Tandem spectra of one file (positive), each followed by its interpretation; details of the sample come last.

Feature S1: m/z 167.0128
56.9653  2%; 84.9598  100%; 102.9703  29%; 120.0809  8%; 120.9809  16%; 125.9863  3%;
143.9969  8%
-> Likely inorganic or metal-containing ion. Confidence 0.80. RT 364 s.

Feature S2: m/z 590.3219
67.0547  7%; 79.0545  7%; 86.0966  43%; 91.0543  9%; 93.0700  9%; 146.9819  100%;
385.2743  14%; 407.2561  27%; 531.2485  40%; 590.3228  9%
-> Tentatively the lipid LPC 22:6 (C30H50NO7P, [M+Na]+). Confidence 0.60. RT 359 s.
Peak formulas, by exact mass: m/z 67.0547 C5H7+; m/z 79.0545 C6H7+; m/z 86.0966 C5H12N+; m/z 91.0543 C7H7+; m/z 93.0700 C7H9+; m/z 146.9819 C2H5NaO4P+; m/z 385.2743 C25H37O3+; m/z 531.2485 C27H41NaO7P+; m/z 590.3228 precursor

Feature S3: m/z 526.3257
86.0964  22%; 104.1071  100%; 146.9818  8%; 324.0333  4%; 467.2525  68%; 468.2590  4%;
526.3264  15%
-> Likely the lipid LPC O-18:3 (C26H50NO6P, [M+Na]+). Another ion of the same compound would help confirm this. Confidence 0.87. RT 353 s.
Peak formulas, by exact mass: m/z 86.0964 C5H12N+; m/z 104.1071 C5H14NO+; m/z 146.9818 C2H5NaO4P+; m/z 467.2525 C23H41NaO6P+; m/z 526.3264 precursor

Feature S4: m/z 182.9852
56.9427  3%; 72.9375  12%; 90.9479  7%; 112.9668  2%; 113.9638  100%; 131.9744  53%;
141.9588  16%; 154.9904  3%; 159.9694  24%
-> Likely inorganic or metal-containing ion. Confidence 0.80. RT 357 s.

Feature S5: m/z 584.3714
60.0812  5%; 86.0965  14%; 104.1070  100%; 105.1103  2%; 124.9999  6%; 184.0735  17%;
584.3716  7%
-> Tentative composition C31H55NO7P+. Confidence 0.78. RT 360 s.
Peak formulas, by exact mass: m/z 60.0812 C3H10N+; m/z 86.0965 C5H12N+; m/z 104.1070 C5H14NO+; m/z 124.9999 C2H6O4P+; m/z 184.0735 C5H15NO4P+; m/z 584.3716 precursor

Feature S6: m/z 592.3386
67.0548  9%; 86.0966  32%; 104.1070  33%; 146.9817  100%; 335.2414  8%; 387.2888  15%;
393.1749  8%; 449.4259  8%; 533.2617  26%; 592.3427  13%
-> Likely the lipid LPC 22:5 (C30H52NO7P, [M+Na]+). Confidence 0.79. RT 369 s.
Peak formulas, by exact mass: m/z 67.0548 C5H7+; m/z 86.0966 C5H12N+; m/z 104.1070 C5H14NO+; m/z 146.9817 C2H5NaO4P+; m/z 592.3427 precursor

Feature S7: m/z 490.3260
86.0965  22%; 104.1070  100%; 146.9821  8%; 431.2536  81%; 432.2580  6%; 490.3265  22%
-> Likely the lipid LPC O-15:0 (C23H50NO6P, [M+Na]+). Confidence 0.72. RT 365 s.
Peak formulas, by exact mass: m/z 86.0965 C5H12N+; m/z 104.1070 C5H14NO+; m/z 146.9821 C2H5NaO4P+; m/z 431.2536 C20H41NaO6P+; m/z 490.3265 precursor

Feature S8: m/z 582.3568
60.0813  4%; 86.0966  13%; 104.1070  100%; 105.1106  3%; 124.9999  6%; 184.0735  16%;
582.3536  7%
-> Tentatively the lipid LPC 23:6 (C31H53NO7P, [M]+). Confidence 0.62. RT 347 s.
Peak formulas, by exact mass: m/z 60.0813 C3H10N+; m/z 86.0966 C5H12N+; m/z 104.1070 C5H14NO+; m/z 124.9999 C2H6O4P+; m/z 184.0735 C5H15NO4P+; m/z 582.3536 precursor

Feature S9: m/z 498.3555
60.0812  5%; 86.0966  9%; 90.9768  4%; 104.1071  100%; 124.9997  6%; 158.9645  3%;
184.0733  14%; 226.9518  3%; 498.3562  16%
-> C24H53NO7P+; most likely C24H52NO7P as [M+H]+. No structure assigned. Confidence 0.98. RT 351 s.
Peak formulas, by exact mass: m/z 60.0812 C3H10N+; m/z 86.0966 C5H12N+; m/z 104.1071 C5H14NO+; m/z 124.9997 C2H6O4P+; m/z 184.0733 C5H15NO4P+; m/z 498.3562 precursor
Ranked candidates for C24H52NO7P [M+H]+: 1-O-(1-hydroxyhexadecyl)-glycero-3-phosphocholine, CCCCCCCCCCCCCCCC(O)OCC(O)COP(=O)([O-])OCC[N+](C)(C)C (30%); CCCCCCCCCCCCCCC(O)COCC(O)COP(=O)([O-])OCC[N+](C)(C)C (in silico) (3%); none of these (67%)

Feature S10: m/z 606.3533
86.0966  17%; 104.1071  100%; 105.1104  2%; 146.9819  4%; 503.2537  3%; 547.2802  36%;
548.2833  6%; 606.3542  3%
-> Tentatively the lipid LPC 23:5 (C31H54NO7P, [M+Na]+). Confidence 0.53. RT 360 s.
Peak formulas, by exact mass: m/z 86.0966 C5H12N+; m/z 104.1071 C5H14NO+; m/z 547.2802 C28H45NaO7P+; m/z 606.3542 precursor

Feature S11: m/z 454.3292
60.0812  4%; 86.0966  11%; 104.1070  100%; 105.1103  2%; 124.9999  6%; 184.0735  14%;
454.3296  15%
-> Likely the lipid LPC O-14:0 (C22H48NO6P, [M+H]+). Confidence 0.81. RT 347 s.
Peak formulas, by exact mass: m/z 86.0966 C5H12N+; m/z 104.1070 C5H14NO+; m/z 124.9999 C2H6O4P+; m/z 184.0735 C5H15NO4P+; m/z 454.3296 precursor

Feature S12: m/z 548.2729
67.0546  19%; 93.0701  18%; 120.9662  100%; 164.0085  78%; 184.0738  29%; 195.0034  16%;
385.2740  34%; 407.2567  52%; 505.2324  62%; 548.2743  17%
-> The ion is C27H44NNaO7P+. Confidence 0.99. RT 358 s.
Peak formulas, by exact mass: m/z 67.0546 C5H7+; m/z 93.0701 C7H9+; m/z 164.0085 C2H8NNaO4P+; m/z 195.0034 C3H9NaO6P+; m/z 385.2740 C25H37O3+; m/z 505.2324 C25H39NaO7P+; m/z 548.2743 precursor

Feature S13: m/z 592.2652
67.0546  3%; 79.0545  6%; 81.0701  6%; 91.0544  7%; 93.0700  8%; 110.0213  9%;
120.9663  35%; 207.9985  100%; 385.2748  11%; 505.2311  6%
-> Tentatively the lipid LPS 22:6 (C28H44NO9P, [M+Na]+). Confidence 0.52. RT 355 s.
Peak formulas, by exact mass: m/z 79.0545 C6H7+; m/z 81.0701 C6H9+; m/z 91.0544 C7H7+; m/z 93.0700 C7H9+; m/z 110.0213 C3H5NNaO2+; m/z 207.9985 C3H8NNaO6P+; m/z 385.2748 C25H37O3+

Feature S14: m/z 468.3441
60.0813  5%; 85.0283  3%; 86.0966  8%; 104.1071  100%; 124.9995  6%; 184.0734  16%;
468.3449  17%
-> Likely the lipid LPC O-15:0 (C23H50NO6P, [M+H]+). Confidence 0.83. RT 361 s.
Peak formulas, by exact mass: m/z 60.0813 C3H10N+; m/z 86.0966 C5H12N+; m/z 104.1071 C5H14NO+; m/z 124.9995 C2H6O4P+; m/z 184.0734 C5H15NO4P+; m/z 468.3449 precursor

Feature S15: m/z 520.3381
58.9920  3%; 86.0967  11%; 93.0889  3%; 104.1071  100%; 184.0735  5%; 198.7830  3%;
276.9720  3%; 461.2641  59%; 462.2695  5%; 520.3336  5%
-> C24H52NNaO7P+; most likely C24H52NO7P as [M+Na]+. No structure assigned. Confidence 0.98. RT 352 s.
Peak formulas, by exact mass: m/z 86.0967 C5H12N+; m/z 104.1071 C5H14NO+; m/z 461.2641 C21H43NaO7P+; m/z 520.3336 precursor
Ranked candidates for C24H52NO7P [M+Na]+: 1-O-(1-hydroxyhexadecyl)-glycero-3-phosphocholine, CCCCCCCCCCCCCCCC(O)OCC(O)COP(=O)([O-])OCC[N+](C)(C)C (17%); CCCCCCCCCCCCCCCCOOCC(O)COP(=O)([O-])OCC[N+](C)(C)C (5%); none of these (78%)

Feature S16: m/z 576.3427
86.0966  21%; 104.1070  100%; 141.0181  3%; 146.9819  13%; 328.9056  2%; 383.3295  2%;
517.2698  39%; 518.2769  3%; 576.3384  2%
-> Tentative composition C30H52NNaO6P+. Likely class: Glycerophospholipids. Another ion of the same compound would help confirm this. Confidence 0.78. RT 368 s.
Peak formulas, by exact mass: m/z 86.0966 C5H12N+; m/z 104.1070 C5H14NO+; m/z 146.9819 C2H5NaO4P+; m/z 517.2698 C27H43NaO6P+; m/z 576.3384 precursor

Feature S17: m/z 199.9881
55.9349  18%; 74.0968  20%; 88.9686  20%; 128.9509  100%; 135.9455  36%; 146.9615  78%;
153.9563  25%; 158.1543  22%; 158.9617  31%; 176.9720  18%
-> Likely inorganic or metal-containing ion. Confidence 0.80. RT 367 s.

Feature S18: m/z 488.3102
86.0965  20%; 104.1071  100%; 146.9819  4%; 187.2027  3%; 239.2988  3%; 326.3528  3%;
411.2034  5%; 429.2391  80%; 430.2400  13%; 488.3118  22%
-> C23H48NNaO6P+; most likely C23H48NO6P as [M+Na]+. No structure assigned. Likely class: Glycerophospholipids. Confidence 0.97. RT 347 s.
Peak formulas, by exact mass: m/z 86.0965 C5H12N+; m/z 104.1071 C5H14NO+; m/z 146.9819 C2H5NaO4P+; m/z 429.2391 C20H39NaO6P+; m/z 488.3118 precursor

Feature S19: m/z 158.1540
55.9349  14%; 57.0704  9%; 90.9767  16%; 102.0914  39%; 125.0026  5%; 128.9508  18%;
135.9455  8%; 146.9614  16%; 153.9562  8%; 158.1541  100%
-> C9H20NO+; most likely C9H19NO as [M+H]+. No structure assigned. RT 367 s.

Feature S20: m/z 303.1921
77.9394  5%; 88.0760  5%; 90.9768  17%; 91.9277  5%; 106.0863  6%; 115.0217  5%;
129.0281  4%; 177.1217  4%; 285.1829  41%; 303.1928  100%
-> Tentative composition C17H28NaO3+. This scan alone may not settle the call. RT 347 s.

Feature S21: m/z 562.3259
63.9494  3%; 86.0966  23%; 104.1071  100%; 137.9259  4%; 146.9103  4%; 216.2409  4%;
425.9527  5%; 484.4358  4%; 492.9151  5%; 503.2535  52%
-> Tentatively the lipid LPC 18:0 (C26H54NO7P, [M+K]+). Confidence 0.56. RT 358 s.
Peak formulas, by exact mass: m/z 86.0966 C5H12N+; m/z 104.1071 C5H14NO+; m/z 503.2535 C23H45KO7P+

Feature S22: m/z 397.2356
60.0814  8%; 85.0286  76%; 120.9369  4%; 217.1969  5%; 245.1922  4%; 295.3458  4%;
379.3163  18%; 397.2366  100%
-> Fragments with one fitting formula: 85.0286 C4H5O2+, 60.0814 C3H10N+. RT 366 s.

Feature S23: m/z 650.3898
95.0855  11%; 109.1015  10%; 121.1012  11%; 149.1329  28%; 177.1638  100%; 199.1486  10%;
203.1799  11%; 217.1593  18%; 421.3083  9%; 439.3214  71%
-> C35H56NO10+; most likely C35H52O10 as [M+NH4]+. No structure assigned. Confidence 0.90. RT 361 s.
Peak formulas, by exact mass: m/z 95.0855 C7H11+; m/z 109.1015 C8H13+; m/z 121.1012 C9H13+; m/z 149.1329 C11H17+; m/z 177.1638 C13H21+; m/z 199.1486 C15H19+; m/z 203.1799 C15H23+; m/z 217.1593 C15H21O+; m/z 439.3214 C29H43O3+

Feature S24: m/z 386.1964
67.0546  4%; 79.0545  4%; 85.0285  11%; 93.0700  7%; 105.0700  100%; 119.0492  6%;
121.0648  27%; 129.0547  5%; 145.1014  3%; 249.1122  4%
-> C22H28NO5+; most likely C22H24O5 as [M+NH4]+. No structure assigned. Confidence 0.77. RT 369 s.
Peak formulas, by exact mass: m/z 79.0545 C6H7+; m/z 85.0285 C4H5O2+; m/z 93.0700 C7H9+; m/z 105.0700 C8H9+; m/z 119.0492 C8H7O+; m/z 121.0648 C8H9O+; m/z 129.0547 C6H9O3+
Ranked candidates for C22H24O5 [M+NH4]+: Cc1ccc(C2OCC3OC4COC(c5ccc(C)cc5)OC4C3O2)cc1 (in silico) (12%); none of these (88%)

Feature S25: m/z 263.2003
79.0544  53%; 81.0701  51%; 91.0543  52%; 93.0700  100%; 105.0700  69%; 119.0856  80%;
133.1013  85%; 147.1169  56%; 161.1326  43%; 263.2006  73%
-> Tentatively the lipid FA 17:3;O (C17H28O3, [M+H-H2O]+). Confidence 0.69. RT 348 s.
Peak formulas, by exact mass: m/z 79.0544 C6H7+; m/z 81.0701 C6H9+; m/z 91.0543 C7H7+; m/z 93.0700 C7H9+; m/z 105.0700 C8H9+; m/z 119.0856 C9H11+; m/z 133.1013 C10H13+; m/z 147.1169 C11H15+; m/z 161.1326 C12H17+; m/z 263.2006 precursor

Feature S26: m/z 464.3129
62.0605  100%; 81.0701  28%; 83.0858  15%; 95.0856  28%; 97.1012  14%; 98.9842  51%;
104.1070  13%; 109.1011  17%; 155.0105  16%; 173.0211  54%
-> Tentatively the lipid LPE O-18:2 (C23H46NO6P, [M+H]+). Confidence 0.55. RT 368 s.
Peak formulas, by exact mass: m/z 62.0605 C2H8NO+; m/z 81.0701 C6H9+; m/z 83.0858 C6H11+; m/z 95.0856 C7H11+; m/z 97.1012 C7H13+; m/z 98.9842 H4O4P+; m/z 104.1070 C5H14NO+; m/z 109.1011 C8H13+; m/z 155.0105 C3H8O5P+; m/z 173.0211 C3H10O6P+

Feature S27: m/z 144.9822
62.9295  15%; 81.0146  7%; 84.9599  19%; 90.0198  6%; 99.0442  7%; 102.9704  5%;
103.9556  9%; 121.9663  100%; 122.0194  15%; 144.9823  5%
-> Likely inorganic or metal-containing ion. Confidence 0.80. RT 351 s.

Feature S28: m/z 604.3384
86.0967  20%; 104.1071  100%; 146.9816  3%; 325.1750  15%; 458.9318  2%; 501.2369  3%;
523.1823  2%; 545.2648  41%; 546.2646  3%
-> Mass differences fit C3H9N to 545.2648. Fragments with one fitting formula: 104.1071 C5H14NO+, 86.0967 C5H12N+. Candidate ion formulas, none certain: C35H46N3O6+ 0.19. RT 348 s.

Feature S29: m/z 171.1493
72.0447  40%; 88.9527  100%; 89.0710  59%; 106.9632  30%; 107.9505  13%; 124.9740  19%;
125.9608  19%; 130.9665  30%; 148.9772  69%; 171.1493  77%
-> C9H19N2O+; most likely C9H18N2O as [M+H]+. No structure assigned. Much of the strong signal is not assigned to this ion. RT 366 s.

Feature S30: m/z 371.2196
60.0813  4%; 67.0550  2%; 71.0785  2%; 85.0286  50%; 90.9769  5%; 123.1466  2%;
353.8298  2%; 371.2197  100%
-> Tentatively Alfadolone, CC12CC(=O)C3C(CCC4CC(O)CCC43C)C1CCC2C(=O)CO (C21H32O4, [M+Na]+). Confidence 0.51. RT 354 s.
Peak formulas, by exact mass: m/z 67.0550 C5H7+; m/z 85.0286 C4H5O2+; m/z 371.2197 precursor
Ranked candidates for C21H32O4 [M+Na]+: Alfadolone, CC12CC(=O)C3C(CCC4CC(O)CCC43C)C1CCC2C(=O)CO (51%); CC(=O)C1(O)CCC2C3CCC4CC(O)CCC4(C)C3C(=O)CC21C (16%); CC(=O)C1(O)CCC2C3CC(O)C4CC(=O)CCC4(C)C3CCC21C (6%); none of these (27%)

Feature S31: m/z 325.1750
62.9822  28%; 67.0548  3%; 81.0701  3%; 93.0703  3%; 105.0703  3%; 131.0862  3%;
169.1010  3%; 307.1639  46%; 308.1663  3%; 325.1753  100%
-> Tentative composition C16H25N2O5+. The call may need more than this one scan. RT 349 s.

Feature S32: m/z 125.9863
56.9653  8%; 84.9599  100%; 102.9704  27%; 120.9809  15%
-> Probably not a sample metabolite as such: calcium adduct ion, CaC3H4NO2+. Confidence 0.65. RT 353 s.

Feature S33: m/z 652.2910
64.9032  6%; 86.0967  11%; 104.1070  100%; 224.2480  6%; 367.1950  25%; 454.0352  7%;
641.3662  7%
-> Fragments with one fitting formula: 104.1070 C5H14NO+, 86.0967 C5H12N+. Candidate ion formulas, none certain: C39H42NO8+ 0.33. RT 365 s.

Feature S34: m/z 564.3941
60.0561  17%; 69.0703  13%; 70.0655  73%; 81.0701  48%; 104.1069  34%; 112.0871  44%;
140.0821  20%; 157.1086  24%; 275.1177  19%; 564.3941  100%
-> Tentative composition C30H54N5O3S+. Confidence 0.60. RT 348 s.
Peak formulas, by exact mass: m/z 69.0703 C5H9+; m/z 70.0655 C4H8N+; m/z 81.0701 C6H9+; m/z 104.1069 C5H14NO+; m/z 112.0871 C5H10N3+; m/z 140.0821 C6H10N3O+; m/z 157.1086 C6H13N4O+; m/z 564.3941 precursor
Ranked candidates for C30H53N5O3S [M+H]+: COC(=O)C(CSCC=C(C)CCC=C(C)CCC=C(C)CCC=C(C)C)NC(=O)C(N)CCCN=C(N)N (in silico) (18%); none of these (82%)
